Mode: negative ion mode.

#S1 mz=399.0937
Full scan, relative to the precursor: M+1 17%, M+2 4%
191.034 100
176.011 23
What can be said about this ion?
[M+HCOO]- of C16H18O9; a weak lead is Scopolin, COc1cc2ccc(=O)oc2cc1OC1OC(CO)C(O)C(O)C1O or something close to it. (p = 0.57). Eluted at 3.7 min. Energy setting: 30.
Ranked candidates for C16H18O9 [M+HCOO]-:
  Scopolin, COc1cc2ccc(=O)oc2cc1OC1OC(CO)C(O)C(O)C1O, p=0.57
  Magnolioside, COc1cc2oc(=O)ccc2cc1OC1OC(CO)C(O)C(O)C1O, p=0.13
  other, p=0.30
Peaks:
  m/z 191.034 C10H7O4-

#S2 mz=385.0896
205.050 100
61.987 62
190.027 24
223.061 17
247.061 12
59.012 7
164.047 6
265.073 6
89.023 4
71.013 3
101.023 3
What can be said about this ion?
By mass alone: 59.012 C2H3O2-. Tentative formulas, best first: C16H21N2O5S2- 0.16. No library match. The spectrum may be mixed. Eluted at 3.7 min. Energy setting: 30.

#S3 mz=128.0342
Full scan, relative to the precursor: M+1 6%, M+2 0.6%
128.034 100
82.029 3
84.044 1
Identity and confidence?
Ion formula C5H6NO3-; adduct and structure open. (p = 1.00). Eluted at 3.6 min. Energy setting: 30.
Peaks:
  m/z 128.034 C5H6NO3- (precursor)
  m/z 84.044 C4H6NO- (CO2 lost)
  m/z 82.029 C4H4NO- (CH2O2 lost)

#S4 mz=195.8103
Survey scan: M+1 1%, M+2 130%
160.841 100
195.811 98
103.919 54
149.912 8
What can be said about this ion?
Reads as inorganic or metal-containing ion. This scan alone may not settle the call. (p = 0.78). Eluted at 3.6 min. Energy setting: 30.

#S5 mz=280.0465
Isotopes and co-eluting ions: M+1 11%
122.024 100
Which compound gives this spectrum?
Ion C12H10NO7-, likely [M-H]- of C12H11NO7; structure open. Likely class: Pyridines and derivatives. (p = 0.83). Eluted at 3.7 min. Energy setting: 30.
Ranked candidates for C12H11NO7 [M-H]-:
  O=C1OC(C(O)COC(=O)c2cccnc2)C(O)=C1O, p=0.46
  O=C1OC(C(O)CO)C(OC(=O)c2cccnc2)=C1O, p=0.24
  other, p=0.30
Peaks:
  m/z 122.024 C6H4NO2- (C6H6O5 lost)

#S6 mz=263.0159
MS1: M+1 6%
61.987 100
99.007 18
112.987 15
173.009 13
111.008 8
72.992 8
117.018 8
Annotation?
Ion formula probably C7H7N2O9-. (p = 0.70). Eluted at 3.6 min. Energy setting: 30.
Peaks:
  m/z 173.009 C6H5O6- (CH2N2O3 lost)
  m/z 117.018 C4H5O4- (C3H2N2O5 lost)
  m/z 112.987 C4HO4- (C3H6N2O5 lost)
  m/z 111.008 C5H3O3- (C2H4N2O6 lost)
  m/z 99.007 C4H3O3- (C3H4N2O6 lost)
  m/z 72.992 C2HO3- (C5H6N2O6 lost)

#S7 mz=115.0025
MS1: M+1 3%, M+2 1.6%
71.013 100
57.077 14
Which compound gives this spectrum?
Tentatively Fumaric acid, O=C(O)C=CC(=O)O (C4H4O4, [M-H]-). This scan alone may not settle the call. (p = 0.62). Eluted at 3.6 min. Energy setting: 30.
Ranked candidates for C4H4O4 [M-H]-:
  Fumaric acid, O=C(O)C=CC(=O)O, p=0.62
  other, p=0.38
Peaks:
  m/z 71.013 C3H3O2- (CO2 lost)

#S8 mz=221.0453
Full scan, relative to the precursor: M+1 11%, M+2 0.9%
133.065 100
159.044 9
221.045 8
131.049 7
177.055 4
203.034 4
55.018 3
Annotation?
[M-H]- of C11H10O5, probably 2-Succinylbenzoate, O=C(O)CCC(=O)c1ccccc1C(=O)O. Likely class: Organooxygen compounds. (p = 0.74). Eluted at 3.6 min. Energy setting: 30.
Ranked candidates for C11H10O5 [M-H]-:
  2-Succinylbenzoate, O=C(O)CCC(=O)c1ccccc1C(=O)O, p=0.74
  other, p=0.26
Peaks:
  m/z 221.045 C11H9O5- (precursor)
  m/z 177.055 C10H9O3- (CO2 lost)
  m/z 159.044 C10H7O2- (CH2O3 lost)
  m/z 133.065 C9H9O- (C2O4 lost)
  m/z 131.049 C9H7O- (C2H2O4 lost)

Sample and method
Source: Arabidopsis thaliana
MS platform: Thermo Q Exactive HF hybrid Orbitrap
Material: plant tissue
Method: HILIC amide, negative mode
Title: Arabidopsis Nit1 knockout metabolomics
Repository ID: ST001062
